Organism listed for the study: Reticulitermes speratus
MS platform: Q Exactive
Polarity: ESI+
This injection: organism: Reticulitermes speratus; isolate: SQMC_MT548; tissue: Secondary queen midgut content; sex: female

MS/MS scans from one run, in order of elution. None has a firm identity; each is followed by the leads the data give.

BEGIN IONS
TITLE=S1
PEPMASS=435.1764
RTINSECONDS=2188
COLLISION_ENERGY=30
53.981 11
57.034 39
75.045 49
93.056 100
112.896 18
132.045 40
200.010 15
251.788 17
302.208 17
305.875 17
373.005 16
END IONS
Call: Tentative composition C21H27N2O8+. Estimated probability 0.63.
Candidates for C21H26N2O8 [M+H]+, with the chance of each: O=C(Nc1ccc(Cc2ccc(NC(=O)OCC(O)CO)cc2)cc1)OCC(O)CO (in silico) 18%; none of these 82%

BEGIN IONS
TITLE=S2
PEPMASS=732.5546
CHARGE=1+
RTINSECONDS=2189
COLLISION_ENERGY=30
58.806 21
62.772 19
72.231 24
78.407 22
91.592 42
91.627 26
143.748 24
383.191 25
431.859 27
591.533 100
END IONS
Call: Tentative composition C40H79NO8P+. Some main peaks are unassigned, so the spectrum may be mixed.

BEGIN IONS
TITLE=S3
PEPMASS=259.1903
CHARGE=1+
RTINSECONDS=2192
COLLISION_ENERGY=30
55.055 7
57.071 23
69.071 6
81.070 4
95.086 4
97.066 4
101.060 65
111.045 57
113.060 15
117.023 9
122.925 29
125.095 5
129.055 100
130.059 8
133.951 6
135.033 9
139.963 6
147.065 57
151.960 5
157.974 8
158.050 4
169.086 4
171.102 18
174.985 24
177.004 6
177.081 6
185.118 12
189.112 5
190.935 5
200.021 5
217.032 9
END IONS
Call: Tentatively dibutyladipate, CCCCOC(=O)CCCCC(=O)OCCCC (C14H26O4, [M+H]+). Likely class: Fatty Acyls. Estimated probability 0.54.
Candidates for C14H26O4 [M+H]+, with the chance of each: dibutyladipate, CCCCOC(=O)CCCCC(=O)OCCCC 54%; Diisobutyl adipate, CC(C)COC(=O)CCCCC(=O)OCC(C)C 19%; none of these 27%

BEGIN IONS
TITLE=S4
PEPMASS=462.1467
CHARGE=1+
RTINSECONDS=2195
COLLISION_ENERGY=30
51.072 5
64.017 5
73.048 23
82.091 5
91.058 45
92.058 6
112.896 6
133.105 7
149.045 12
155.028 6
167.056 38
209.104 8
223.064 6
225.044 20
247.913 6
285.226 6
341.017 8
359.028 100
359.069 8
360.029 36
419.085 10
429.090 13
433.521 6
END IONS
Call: Likely siloxane background ion. Estimated probability 0.95.

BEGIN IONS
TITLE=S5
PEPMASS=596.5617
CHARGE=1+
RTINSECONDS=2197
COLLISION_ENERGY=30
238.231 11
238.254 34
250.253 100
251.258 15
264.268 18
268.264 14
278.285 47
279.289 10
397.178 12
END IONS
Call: Main product ions: 278.285 C19H36N+, 250.253 C17H32N+, 238.254 C16H32N+. Likely the lipid Cer 37:1;O3 (C37H73NO4, [M+H]+). Estimated probability 0.88.

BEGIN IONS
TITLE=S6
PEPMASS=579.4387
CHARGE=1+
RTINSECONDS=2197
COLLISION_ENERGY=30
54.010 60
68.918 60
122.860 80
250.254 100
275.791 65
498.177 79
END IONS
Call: The ion is C33H64KO5+. Another ion of the same compound would help confirm this. Some main peaks are unassigned, so the spectrum may be mixed.

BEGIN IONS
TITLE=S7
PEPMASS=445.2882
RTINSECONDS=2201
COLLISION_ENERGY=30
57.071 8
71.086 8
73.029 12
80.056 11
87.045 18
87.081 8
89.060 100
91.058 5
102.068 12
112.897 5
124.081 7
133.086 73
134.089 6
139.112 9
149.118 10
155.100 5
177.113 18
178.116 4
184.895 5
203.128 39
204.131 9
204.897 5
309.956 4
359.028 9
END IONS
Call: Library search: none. Formula: undetermined.

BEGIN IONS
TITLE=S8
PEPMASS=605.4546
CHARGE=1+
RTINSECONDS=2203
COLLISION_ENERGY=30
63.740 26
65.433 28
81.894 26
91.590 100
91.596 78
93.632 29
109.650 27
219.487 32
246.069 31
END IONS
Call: The ion is C35H66KO5+. Another ion of the same compound would help confirm this. Some main peaks are unassigned, so the spectrum may be mixed.
